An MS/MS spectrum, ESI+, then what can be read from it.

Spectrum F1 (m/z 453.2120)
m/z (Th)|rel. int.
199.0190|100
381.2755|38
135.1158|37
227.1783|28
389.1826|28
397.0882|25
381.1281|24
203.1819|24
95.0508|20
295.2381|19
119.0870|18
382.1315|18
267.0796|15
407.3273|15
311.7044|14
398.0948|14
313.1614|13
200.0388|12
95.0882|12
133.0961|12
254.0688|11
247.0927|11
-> Tentative composition C21H34NaO9+. Retention 691 s.

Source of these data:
Acquired on: Maxis II HD Bruker q-TOF
Method: filtering window 2 Da
Material: NIH natural products library plate 15
Project: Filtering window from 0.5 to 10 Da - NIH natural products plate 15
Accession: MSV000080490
